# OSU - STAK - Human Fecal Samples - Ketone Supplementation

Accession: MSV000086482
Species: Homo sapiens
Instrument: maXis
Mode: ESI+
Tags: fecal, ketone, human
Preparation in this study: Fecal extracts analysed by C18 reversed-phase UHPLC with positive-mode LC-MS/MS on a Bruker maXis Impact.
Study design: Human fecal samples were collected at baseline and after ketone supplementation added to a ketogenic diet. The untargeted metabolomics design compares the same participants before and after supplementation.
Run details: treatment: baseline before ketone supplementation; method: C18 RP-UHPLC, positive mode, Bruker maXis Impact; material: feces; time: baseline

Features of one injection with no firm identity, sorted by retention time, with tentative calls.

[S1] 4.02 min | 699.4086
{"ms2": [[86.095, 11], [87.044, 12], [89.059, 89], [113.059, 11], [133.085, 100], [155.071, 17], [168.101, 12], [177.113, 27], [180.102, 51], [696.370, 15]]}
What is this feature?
Small ions: 155.071 C8H11O3+, 89.059 C4H9O2+, 87.044 C4H7O2+. Possible markers: 89.059 (polyethylene glycol unit).

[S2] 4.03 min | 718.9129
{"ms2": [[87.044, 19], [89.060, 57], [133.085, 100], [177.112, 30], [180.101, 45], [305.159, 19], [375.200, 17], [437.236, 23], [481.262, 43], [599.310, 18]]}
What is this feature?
Small ions: 89.060 C4H9O2+, 87.044 C4H7O2+. Possible markers: 89.060 (polyethylene glycol unit).

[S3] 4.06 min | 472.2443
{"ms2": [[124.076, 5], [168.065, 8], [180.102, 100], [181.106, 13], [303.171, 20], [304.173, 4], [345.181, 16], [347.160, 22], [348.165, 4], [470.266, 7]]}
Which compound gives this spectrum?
Small ions: 168.065 C8H10NO3+, 124.076 C7H10NO+.

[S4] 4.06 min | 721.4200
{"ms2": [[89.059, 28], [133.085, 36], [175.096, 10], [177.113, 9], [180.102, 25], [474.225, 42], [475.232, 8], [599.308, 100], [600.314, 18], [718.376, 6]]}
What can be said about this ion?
Small ions: 89.059 C4H9O2+. Possible markers: 89.059 (polyethylene glycol unit).

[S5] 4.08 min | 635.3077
{"ms2": [[343.129, 18, "C18H19N2O5+"], [510.224, 100], [511.227, 32], [512.229, 6], [635.308, 41, "C34H43N4O8+ precursor"]]}
Which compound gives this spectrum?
Likely formula C34H42N4O8 ([M+H]+, ion C34H43N4O8+). Likely class: Tetrapyrroles and derivatives. A better scan would help confirm this.

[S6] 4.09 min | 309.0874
{"ms2": [[108.043, 6, "C6H6NO+"], [156.077, 13], [205.076, 6, "C14H9N2+"], [206.084, 15, "C14H10N2+•"], [207.089, 10], [235.088, 5], [263.082, 100, "C16H11N2O2+ (loss of CH2O2)"], [264.085, 17], [281.092, 11, "C16H13N2O3+ (loss of CO)"], [309.089, 7, "C17H13N2O4+ precursor"]]}
What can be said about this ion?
[M+H]+ of C17H12N2O4, probably Flazin, O=C(O)c1cc2c([nH]c3ccccc32)c(-c2ccc(CO)o2)n1. Likely class: Harmala alkaloids.
Candidates for C17H12N2O4 [M+H]+, with the chance of each: Flazin, O=C(O)c1cc2c([nH]c3ccccc32)c(-c2ccc(CO)o2)n1 (80%); something else (20%)

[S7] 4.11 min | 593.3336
{"ms2": [[343.166, 56, "C19H23N2O4+"], [344.173, 100], [345.177, 23], [468.250, 24], [469.256, 22, "C28H37O6+"], [470.262, 9], [593.334, 46, "C33H45N4O6+ precursor"]]}
Best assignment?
Likely formula C33H44N4O6 ([M+H]+, ion C33H45N4O6+). Likely class: Tetrapyrroles and derivatives.
Candidates for C33H44N4O6 [M+H]+, with the chance of each: CCC1=C(C)C(=O)NC1CC1=NC(=Cc2[nH]c(CC3NC(=O)C(CC)C3C)c(C)c2CCC(=O)O)C(CCC(=O)O)=C1C (in silico) (12%); CCC=C(C)C(Cc1[nH]c(C=C2N=C(CC3NC(=O)C(C)=C3CC)C(C)=C2CCC(=O)O)c(CCC(=O)O)c1C)NC=O (4%); something else (84%)

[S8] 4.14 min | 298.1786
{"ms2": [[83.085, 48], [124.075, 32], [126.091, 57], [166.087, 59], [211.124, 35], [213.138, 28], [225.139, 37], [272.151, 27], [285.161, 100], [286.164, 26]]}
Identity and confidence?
Small ions: 166.087 C9H12NO2+, 126.091 C7H12NO+, 83.085 C6H11+.

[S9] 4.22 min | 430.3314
{"ms2": [[100.076, 1, "C5H10NO+"], [128.070, 21, "C6H10NO2+"], [140.108, 2, "C8H14NO+"], [156.104, 2], [161.131, 3], [180.101, 2, "C10H14NO2+"], [255.212, 3], [273.221, 5, "C19H29O+"], [412.322, 1, "C27H42NO2+ (loss of H2O)"], [430.332, 100, "C27H44NO3+ precursor"]]}
What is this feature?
Likely formula C27H43NO3 ([M+H]+, ion C27H44NO3+). Likely class: Steroids and steroid derivatives.

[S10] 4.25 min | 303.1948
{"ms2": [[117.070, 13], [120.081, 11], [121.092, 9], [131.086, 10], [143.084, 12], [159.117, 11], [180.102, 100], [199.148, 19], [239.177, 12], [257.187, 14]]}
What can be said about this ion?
Small ions: 159.117 C12H15+, 131.086 C10H11+, 117.070 C9H9+.

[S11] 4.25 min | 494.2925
{"ms2": [[126.090, 6, "C7H12NO+"], [168.100, 8], [180.103, 21, "C10H14NO2+"], [396.327, 57, "C27H42NO+ (loss of H2O4S)"], [397.329, 19], [398.339, 8], [414.336, 100, "C27H44NO2+ (loss of SO3)"], [415.339, 30], [416.348, 11], [494.294, 25, "C27H44NO5S+ precursor"]]}
What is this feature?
Likely formula C27H43NO5S ([M+H]+, ion C27H44NO5S+).

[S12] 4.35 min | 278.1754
{"ms2": [[86.096, 91, "C5H12N+ from *N1CCCCC1"], [112.075, 72, "C6H10NO+ from *C(=O)N1CCCCC1"], [123.043, 50, "C7H7O2+ from *Cc1ccc(O)c(O)c1"], [131.049, 48, "C9H7O+"], [133.064, 15, "C9H9O+"], [147.080, 23, "C10H11O+"], [149.059, 74, "C9H9O2+"], [168.138, 81, "C10H18NO+ from *CCCCC(=O)N1CCCCC1"], [193.086, 19, "C11H13O3+ from *C(=O)CCCCc1ccc(O)c(O)c1"], [278.176, 100, "C16H24NO3+ precursor"]]}
Best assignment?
[M+H]+ of C16H23NO3, probably O=C(CCCCc1ccc(O)c(O)c1)N1CCCCC1. Likely class: Piperidines.
Candidates for C16H23NO3 [M+H]+, with the chance of each: O=C(CCCCc1ccc(O)c(O)c1)N1CCCCC1 (75%); something else (25%)

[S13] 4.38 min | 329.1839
{"ms2": [[95.084, 3], [109.100, 3, "C8H13+"], [121.100, 3, "C9H13+"], [133.100, 3, "C10H13+"], [148.073, 11, "C7H11NNaO+"], [149.061, 10], [166.086, 3, "C9H12NO2+"], [204.100, 4, "C10H15NNaO2+"], [256.084, 3], [329.185, 100, "C17H26N2NaO3+ precursor"]]}
What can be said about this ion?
Best ion formula, uncertain: C17H26N2NaO3+.

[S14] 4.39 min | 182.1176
{"ms2": [[91.053, 5], [94.066, 11], [107.072, 15, "C7H9N+•"], [108.080, 43, "C7H10N+ (loss of C3H6O2)"], [110.096, 6, "C7H12N+ (loss of C3H4O2)"], [120.082, 14], [121.089, 18, "C8H11N+•"], [122.096, 100, "C8H12N+ (loss of C2H4O2)"], [123.080, 12, "C8H11O+ (loss of C2H5NO)"], [123.099, 27]]}
Best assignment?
Likely formula C10H15NO2 ([M+H]+, ion C10H16NO2+).

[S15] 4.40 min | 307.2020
{"ms2": [[83.085, 5, "C6H11+"], [122.096, 85, "C8H12N+"], [123.100, 8], [126.091, 9, "C7H12NO+"], [136.111, 5, "C9H14N+"], [164.107, 17, "C10H14NO+"], [182.118, 100, "C10H16NO2+"], [183.121, 10], [247.181, 15, "C15H23N2O+ (loss of C2H4O2)"]]}
Annotation?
Best ion formula, uncertain: C17H27N2O3+.
